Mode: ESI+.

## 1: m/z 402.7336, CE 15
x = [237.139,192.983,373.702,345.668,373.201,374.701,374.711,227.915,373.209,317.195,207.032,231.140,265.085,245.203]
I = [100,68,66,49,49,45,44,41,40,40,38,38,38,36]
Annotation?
Reads as multiply charged ion. This ion alone may not settle the call. Estimated probability 0.90. The spectrum may be mixed. tR 24.6 min.

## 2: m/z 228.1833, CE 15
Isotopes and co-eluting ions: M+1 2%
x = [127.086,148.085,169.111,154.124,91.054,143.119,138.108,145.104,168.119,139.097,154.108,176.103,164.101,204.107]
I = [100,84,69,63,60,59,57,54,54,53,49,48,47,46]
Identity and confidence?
Reads as multiply charged ion. This ion alone may not settle the call. Estimated probability 0.90. tR 24.6 min.

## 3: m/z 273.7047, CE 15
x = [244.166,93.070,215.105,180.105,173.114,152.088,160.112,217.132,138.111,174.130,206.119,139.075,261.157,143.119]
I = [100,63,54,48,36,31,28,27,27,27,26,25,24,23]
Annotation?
Reads as multiply charged ion. This ion alone may not settle the call. Estimated probability 0.90. The spectrum may be mixed. tR 24.5 min.

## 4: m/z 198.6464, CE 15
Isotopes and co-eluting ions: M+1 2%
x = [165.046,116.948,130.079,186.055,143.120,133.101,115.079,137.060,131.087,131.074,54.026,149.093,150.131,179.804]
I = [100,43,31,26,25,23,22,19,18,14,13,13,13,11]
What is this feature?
Reads as multiply charged ion. This ion alone may not settle the call. Estimated probability 0.90. tR 24.6 min.

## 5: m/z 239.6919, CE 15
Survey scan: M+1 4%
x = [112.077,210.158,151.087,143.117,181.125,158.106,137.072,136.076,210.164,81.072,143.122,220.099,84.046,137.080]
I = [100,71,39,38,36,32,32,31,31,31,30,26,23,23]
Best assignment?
Reads as multiply charged ion. This ion alone may not settle the call. Estimated probability 0.90. tR 24.7 min.

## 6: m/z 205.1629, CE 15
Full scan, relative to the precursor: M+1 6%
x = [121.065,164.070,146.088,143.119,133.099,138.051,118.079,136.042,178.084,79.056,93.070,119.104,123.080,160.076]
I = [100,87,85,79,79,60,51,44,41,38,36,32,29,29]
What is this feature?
Reads as multiply charged ion. This ion alone may not settle the call. Estimated probability 0.90. tR 24.7 min.

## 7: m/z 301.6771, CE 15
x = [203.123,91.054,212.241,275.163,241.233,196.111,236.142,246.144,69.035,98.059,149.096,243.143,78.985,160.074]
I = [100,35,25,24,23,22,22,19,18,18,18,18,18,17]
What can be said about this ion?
Reads as multiply charged ion. This ion alone may not settle the call. Estimated probability 0.90. The spectrum may be mixed. tR 24.6 min.

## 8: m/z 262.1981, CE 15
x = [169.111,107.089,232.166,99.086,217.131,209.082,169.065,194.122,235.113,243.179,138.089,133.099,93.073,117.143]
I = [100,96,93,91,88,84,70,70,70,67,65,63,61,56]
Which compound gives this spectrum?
Reads as multiply charged ion. This ion alone may not settle the call. Estimated probability 0.90. The spectrum may be mixed. tR 24.6 min.

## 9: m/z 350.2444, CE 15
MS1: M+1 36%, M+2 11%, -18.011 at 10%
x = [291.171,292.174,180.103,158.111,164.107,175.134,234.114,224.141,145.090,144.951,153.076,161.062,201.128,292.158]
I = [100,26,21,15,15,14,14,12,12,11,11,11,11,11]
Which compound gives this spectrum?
Precursor loses C3H9N to 291.171. Formula candidates: C19H32N3O3+ 0.11. tR 24.6 min.

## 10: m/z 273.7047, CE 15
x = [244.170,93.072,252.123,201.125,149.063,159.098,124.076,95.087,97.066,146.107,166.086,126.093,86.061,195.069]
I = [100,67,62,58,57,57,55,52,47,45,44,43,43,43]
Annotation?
Reads as multiply charged ion. This ion alone may not settle the call. Estimated probability 0.90. The spectrum may be mixed. tR 24.6 min.

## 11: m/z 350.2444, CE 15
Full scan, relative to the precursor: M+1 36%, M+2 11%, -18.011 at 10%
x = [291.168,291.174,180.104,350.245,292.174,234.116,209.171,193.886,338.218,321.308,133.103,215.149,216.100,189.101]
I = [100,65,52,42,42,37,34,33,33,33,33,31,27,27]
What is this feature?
Precursor loses C3H9N to 291.168. tR 24.6 min.

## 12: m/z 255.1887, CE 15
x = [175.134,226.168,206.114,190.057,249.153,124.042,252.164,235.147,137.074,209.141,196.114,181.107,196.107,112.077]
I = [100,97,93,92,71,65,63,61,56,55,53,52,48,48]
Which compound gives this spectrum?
Reads as multiply charged ion. This ion alone may not settle the call. Estimated probability 0.90. The spectrum may be mixed. tR 24.6 min.

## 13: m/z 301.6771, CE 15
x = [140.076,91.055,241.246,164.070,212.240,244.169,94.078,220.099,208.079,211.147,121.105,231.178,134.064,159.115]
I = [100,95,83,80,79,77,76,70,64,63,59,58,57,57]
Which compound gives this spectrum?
Reads as multiply charged ion. This ion alone may not settle the call. Estimated probability 0.90. The spectrum may be mixed. tR 24.6 min.

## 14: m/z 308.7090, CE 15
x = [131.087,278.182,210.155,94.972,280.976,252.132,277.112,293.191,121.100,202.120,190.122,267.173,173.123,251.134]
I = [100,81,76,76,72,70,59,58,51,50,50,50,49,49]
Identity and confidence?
Reads as multiply charged ion. This ion alone may not settle the call. Estimated probability 0.90. The spectrum may be mixed. tR 24.6 min.

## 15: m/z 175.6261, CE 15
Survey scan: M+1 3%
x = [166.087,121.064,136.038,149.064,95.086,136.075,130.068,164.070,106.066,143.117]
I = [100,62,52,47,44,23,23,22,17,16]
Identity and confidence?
Reads as multiply charged ion. This ion alone may not settle the call. Estimated probability 0.90. tR 24.7 min.

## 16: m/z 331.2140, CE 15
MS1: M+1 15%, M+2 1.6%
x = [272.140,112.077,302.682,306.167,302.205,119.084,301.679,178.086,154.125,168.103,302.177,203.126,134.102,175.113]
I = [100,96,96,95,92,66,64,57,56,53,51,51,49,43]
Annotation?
Reads as multiply charged ion. This ion alone may not settle the call. Estimated probability 0.90. tR 24.6 min.

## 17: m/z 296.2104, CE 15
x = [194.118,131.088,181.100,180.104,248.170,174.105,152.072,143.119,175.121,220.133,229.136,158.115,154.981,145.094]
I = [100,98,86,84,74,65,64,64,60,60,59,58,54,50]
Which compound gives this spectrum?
Reads as multiply charged ion. This ion alone may not settle the call. Estimated probability 0.90. The spectrum may be mixed. tR 24.6 min.

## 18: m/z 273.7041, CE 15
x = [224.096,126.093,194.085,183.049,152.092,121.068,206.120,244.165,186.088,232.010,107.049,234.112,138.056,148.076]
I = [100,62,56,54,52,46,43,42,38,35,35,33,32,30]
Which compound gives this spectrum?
Reads as multiply charged ion. This ion alone may not settle the call. Estimated probability 0.90. The spectrum may be mixed. tR 24.7 min.

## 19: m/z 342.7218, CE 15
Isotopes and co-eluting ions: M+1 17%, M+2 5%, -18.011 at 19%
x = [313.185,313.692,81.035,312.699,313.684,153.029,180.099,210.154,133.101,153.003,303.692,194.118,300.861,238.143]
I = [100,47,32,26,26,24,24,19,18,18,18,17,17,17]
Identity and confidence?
Reads as multiply charged ion. This ion alone may not settle the call. Estimated probability 0.90. tR 24.7 min.

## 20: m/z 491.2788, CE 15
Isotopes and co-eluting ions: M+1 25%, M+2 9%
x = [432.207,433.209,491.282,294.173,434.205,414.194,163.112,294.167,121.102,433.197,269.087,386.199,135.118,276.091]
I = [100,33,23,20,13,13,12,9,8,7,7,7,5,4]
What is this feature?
Precursor loses C3H9N to 432.207. By mass alone: 121.102 C9H13+. tR 24.5 min.

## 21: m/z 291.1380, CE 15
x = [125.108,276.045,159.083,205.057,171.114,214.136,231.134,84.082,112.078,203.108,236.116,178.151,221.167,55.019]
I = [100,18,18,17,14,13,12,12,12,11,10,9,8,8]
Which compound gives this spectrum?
By mass alone: 125.108 C7H13N2+, 84.082 C5H10N+, 55.019 C3H3O+. The spectrum may be mixed. tR 24.7 min.

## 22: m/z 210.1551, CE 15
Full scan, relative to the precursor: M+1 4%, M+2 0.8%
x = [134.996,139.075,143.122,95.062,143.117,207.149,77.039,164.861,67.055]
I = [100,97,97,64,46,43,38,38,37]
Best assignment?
Reads as multiply charged ion. This ion alone may not settle the call. Estimated probability 0.90. tR 24.7 min.

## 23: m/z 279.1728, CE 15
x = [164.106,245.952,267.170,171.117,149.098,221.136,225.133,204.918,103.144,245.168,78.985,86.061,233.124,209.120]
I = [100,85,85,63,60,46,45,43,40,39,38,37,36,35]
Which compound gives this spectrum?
Reads as multiply charged ion. This ion alone may not settle the call. Estimated probability 0.90. The spectrum may be mixed. tR 24.6 min.

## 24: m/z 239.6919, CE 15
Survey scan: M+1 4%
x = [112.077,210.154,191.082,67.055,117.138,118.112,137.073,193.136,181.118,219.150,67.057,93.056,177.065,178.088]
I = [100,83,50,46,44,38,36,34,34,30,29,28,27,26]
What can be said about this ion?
Reads as multiply charged ion. This ion alone may not settle the call. Estimated probability 0.90. tR 24.6 min.

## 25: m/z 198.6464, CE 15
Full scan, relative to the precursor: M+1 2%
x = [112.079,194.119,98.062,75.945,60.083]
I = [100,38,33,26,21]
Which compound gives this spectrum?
Reads as multiply charged ion. This ion alone may not settle the call. Estimated probability 0.90. tR 24.6 min.

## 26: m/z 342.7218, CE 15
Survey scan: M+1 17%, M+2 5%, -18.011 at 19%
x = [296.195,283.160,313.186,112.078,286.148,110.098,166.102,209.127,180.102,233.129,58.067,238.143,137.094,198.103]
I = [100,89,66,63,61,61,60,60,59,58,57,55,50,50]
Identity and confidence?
Reads as multiply charged ion. This ion alone may not settle the call. Estimated probability 0.90. tR 24.7 min.

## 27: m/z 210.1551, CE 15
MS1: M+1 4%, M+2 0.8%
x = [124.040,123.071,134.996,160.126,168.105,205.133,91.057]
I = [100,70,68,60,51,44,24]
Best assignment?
Reads as multiply charged ion. This ion alone may not settle the call. Estimated probability 0.90. tR 24.7 min.

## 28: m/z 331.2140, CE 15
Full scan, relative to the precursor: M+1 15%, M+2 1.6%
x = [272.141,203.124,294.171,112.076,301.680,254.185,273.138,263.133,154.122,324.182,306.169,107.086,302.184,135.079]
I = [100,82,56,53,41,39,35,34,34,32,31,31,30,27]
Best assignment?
Reads as multiply charged ion. This ion alone may not settle the call. Estimated probability 0.90. tR 24.6 min.

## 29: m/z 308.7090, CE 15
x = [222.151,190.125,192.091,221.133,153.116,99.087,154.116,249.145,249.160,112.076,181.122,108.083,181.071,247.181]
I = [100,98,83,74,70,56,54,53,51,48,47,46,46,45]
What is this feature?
Reads as multiply charged ion. This ion alone may not settle the call. Estimated probability 0.90. The spectrum may be mixed. tR 24.7 min.

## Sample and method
Acquired on: Waters SYNAPT G2-S
